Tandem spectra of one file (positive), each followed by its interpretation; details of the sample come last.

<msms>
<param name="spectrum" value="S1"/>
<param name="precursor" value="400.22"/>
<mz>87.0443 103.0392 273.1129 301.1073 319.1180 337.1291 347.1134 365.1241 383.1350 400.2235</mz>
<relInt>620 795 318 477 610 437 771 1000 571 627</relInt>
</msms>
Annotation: Low-mass fragments fit 103.0392 C4H7O3+, 87.0443 C4H7O2+. No confident formula. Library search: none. Observed at 3.4 min.

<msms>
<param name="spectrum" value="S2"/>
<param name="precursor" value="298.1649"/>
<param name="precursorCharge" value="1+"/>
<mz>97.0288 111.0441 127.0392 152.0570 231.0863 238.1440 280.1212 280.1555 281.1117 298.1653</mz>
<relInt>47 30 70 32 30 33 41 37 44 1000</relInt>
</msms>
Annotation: Low-mass fragments fit 127.0392 C6H7O3+, 111.0441 C6H7O2+, 97.0288 C5H5O2+. No confident formula. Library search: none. Observed at 1.3 min.

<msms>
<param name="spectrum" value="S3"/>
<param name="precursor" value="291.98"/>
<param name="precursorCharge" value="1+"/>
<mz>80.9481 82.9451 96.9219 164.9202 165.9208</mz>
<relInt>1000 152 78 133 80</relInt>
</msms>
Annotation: Reads as inorganic or metal-containing ion. Estimated probability 0.80. Observed at 0.6 min.

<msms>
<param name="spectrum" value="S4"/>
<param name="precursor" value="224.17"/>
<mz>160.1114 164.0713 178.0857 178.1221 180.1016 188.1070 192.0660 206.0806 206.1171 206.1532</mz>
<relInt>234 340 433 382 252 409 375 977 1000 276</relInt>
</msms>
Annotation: No confident formula. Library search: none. Observed at 2.1 min.

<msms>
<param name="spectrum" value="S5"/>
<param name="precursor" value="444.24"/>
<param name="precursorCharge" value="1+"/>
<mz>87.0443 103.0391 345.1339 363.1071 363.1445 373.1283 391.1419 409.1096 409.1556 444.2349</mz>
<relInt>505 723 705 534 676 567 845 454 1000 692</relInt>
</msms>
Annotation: Low-mass fragments fit 103.0391 C4H7O3+, 87.0443 C4H7O2+. No confident formula. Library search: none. Observed at 3.8 min.

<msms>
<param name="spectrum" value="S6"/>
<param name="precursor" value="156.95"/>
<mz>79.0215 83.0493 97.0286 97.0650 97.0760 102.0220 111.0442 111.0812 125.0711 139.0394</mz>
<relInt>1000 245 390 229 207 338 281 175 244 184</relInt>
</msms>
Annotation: No confident formula. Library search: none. Observed at 0.7 min.

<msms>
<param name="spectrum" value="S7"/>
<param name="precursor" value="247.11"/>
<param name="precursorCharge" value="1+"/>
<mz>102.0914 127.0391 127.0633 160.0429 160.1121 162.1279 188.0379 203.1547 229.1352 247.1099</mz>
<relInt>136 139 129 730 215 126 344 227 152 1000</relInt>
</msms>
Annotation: Low-mass fragments fit 127.0391 C6H7O3+, 102.0914 C5H12NO+. No confident formula. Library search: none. Observed at 2.6 min.

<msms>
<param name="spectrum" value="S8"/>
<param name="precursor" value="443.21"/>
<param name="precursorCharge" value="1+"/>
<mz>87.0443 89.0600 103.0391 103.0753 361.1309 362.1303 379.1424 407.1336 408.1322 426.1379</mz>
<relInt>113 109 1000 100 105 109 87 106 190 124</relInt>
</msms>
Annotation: Low-mass fragments fit 103.0753 C5H11O2+, 103.0391 C4H7O3+, 89.0600 C4H9O2+, 87.0443 C4H7O2+. No confident formula. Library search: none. Observed at 4.0 min.

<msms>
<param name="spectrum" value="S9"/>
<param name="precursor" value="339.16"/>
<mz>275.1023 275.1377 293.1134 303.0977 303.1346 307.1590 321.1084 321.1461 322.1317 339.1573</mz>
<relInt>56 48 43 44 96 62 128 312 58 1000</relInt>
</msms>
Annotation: Reads as calcium adduct ion (CaC15H27N2O4+). Estimated probability 0.53. Observed at 2.1 min.

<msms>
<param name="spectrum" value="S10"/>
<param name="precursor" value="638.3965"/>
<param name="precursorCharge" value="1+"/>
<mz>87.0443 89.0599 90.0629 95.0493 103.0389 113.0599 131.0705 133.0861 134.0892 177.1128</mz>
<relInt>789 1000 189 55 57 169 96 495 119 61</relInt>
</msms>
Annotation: Low-mass fragments fit 133.0861 C6H13O3+, 131.0705 C6H11O3+, 113.0599 C6H9O2+, 103.0389 C4H7O3+, 95.0493 C6H7O+, 89.0599 C4H9O2+, 87.0443 C4H7O2+. Possible markers: 133.0861 (polyethylene glycol unit), 89.0599 (polyethylene glycol unit). No confident formula. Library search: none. Observed at 4.7 min.

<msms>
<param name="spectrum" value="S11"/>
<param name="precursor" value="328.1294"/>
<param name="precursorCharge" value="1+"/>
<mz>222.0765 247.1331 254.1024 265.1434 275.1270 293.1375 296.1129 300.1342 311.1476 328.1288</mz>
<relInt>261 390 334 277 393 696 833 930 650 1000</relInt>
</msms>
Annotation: No confident formula. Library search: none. Observed at 5.3 min.

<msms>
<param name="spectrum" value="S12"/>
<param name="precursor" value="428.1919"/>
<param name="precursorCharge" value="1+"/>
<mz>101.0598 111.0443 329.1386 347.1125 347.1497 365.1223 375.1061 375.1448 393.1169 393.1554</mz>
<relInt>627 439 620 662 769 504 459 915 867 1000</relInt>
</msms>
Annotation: Low-mass fragments fit 111.0443 C6H7O2+, 101.0598 C5H9O2+. No confident formula. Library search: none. Observed at 4.3 min.

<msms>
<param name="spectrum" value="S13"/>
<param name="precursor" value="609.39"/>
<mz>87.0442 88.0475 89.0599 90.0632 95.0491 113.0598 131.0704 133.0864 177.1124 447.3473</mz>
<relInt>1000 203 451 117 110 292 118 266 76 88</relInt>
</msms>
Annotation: Likely HO-PEG13-OH, OCCOCCOCCOCCOCCOCCOCCOCCOCCOCCOCCOCCOCCO (C26H54O14, [M+NH4]+). What was isolated is the M+1 isotope of that ion. Estimated probability 0.73. Observed at 5.2 min.

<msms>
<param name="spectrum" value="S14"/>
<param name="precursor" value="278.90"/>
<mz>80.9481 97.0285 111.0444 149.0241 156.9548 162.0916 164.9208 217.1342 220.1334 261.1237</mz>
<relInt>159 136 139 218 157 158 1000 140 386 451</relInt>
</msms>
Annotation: Reads as inorganic or metal-containing ion. This scan alone may not settle the call. Estimated probability 0.69. Observed at 0.6 min.

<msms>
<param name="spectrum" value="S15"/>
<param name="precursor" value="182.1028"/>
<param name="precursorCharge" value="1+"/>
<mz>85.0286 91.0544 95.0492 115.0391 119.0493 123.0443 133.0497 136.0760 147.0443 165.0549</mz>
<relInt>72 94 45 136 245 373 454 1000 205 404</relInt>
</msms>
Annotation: No confident formula. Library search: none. Observed at 0.9 min.

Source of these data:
Source given for the study: environmental samples
Instrument: Q Exactive
Study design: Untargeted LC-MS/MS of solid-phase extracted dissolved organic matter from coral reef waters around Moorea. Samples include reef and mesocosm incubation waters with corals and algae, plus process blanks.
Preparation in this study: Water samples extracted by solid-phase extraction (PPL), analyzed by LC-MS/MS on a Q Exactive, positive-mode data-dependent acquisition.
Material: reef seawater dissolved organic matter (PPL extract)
Setting: coral reef, Moorea
Extract: solid-phase extraction (PPL)
Study: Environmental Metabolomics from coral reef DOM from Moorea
